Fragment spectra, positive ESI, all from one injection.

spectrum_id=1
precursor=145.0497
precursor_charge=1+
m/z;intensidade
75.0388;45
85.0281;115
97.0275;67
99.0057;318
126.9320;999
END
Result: Tentative composition C6H9O4+. A better scan would help confirm this. Some main peaks are unassigned, so the spectrum may be mixed. Elutes at 11.9 min. CE 35.

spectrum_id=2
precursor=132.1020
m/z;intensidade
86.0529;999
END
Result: Tentative composition C6H14NO2+. Some main peaks are unassigned, so the spectrum may be mixed. Elutes at 11.8 min. CE 35.

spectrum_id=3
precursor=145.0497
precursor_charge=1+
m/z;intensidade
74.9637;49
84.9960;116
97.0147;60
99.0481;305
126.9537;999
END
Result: The ion is C6H9O4+. Some main peaks are unassigned, so the spectrum may be mixed. Elutes at 11.9 min. CE 35.

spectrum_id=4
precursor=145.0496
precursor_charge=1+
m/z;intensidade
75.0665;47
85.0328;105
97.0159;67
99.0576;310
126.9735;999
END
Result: Tentative composition C6H9O4+. A better scan would help confirm this. Some main peaks are unassigned, so the spectrum may be mixed. Elutes at 11.8 min. CE 35.

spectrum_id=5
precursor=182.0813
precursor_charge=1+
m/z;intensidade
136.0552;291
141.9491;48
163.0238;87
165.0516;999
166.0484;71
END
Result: Tentative composition C9H12NO3+. A better scan would help confirm this. Elutes at 11.9 min. CE 35.

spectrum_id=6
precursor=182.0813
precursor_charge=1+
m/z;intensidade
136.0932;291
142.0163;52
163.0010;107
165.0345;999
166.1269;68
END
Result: Tentative composition C9H12NO3+. A better scan would help confirm this. Some main peaks are unassigned, so the spectrum may be mixed. Elutes at 11.9 min. CE 35.

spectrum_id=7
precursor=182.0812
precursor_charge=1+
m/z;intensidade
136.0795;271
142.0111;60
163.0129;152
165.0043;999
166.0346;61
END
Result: Tentative composition C9H12NO3+. Some main peaks are unassigned, so the spectrum may be mixed. Elutes at 12.0 min. CE 35.

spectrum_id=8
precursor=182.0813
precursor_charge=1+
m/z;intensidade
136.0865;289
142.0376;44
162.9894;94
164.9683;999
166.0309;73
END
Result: Tentative composition C9H12NO3+. A better scan would help confirm this. Some main peaks are unassigned, so the spectrum may be mixed. Elutes at 11.9 min. CE 35.

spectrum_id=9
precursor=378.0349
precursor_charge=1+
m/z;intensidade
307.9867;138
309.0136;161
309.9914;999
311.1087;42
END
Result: Likely inorganic or metal-containing ion. A better scan would help confirm this. Elutes at 12.0 min. CE 35.

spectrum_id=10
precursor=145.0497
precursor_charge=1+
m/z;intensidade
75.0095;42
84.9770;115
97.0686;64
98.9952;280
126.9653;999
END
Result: Tentative composition C6H9O4+. A better scan would help confirm this. Some main peaks are unassigned, so the spectrum may be mixed. Elutes at 11.8 min. CE 35.

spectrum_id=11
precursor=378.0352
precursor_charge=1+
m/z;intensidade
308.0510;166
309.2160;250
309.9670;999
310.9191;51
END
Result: Likely inorganic or metal-containing ion. A better scan would help confirm this. Elutes at 11.9 min. CE 35.

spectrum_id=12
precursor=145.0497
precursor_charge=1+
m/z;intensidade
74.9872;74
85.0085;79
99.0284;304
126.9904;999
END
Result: Tentative composition C6H9O4+. A better scan would help confirm this. Some main peaks are unassigned, so the spectrum may be mixed. Elutes at 11.9 min. CE 35.

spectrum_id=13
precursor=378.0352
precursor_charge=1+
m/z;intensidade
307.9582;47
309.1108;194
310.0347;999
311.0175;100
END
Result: Likely inorganic or metal-containing ion. A better scan would help confirm this. Elutes at 11.9 min. CE 35.

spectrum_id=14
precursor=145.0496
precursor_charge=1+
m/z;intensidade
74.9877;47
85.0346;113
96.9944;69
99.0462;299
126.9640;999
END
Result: Tentative composition C6H9O4+. A better scan would help confirm this. Some main peaks are unassigned, so the spectrum may be mixed. Elutes at 12.0 min. CE 35.

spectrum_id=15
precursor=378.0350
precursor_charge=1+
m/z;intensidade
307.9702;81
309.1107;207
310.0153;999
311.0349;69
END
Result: Likely inorganic or metal-containing ion. A better scan would help confirm this. Elutes at 11.9 min. CE 35.

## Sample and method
Listed for the study as a whole: Jatropha curcas, blank sample
MS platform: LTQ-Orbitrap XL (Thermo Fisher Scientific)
Sample: dev stage: stage 3; isolate: KDRI2022_SE15_JC0003; organism: Jatropha curcas; tissue: fruit
Project: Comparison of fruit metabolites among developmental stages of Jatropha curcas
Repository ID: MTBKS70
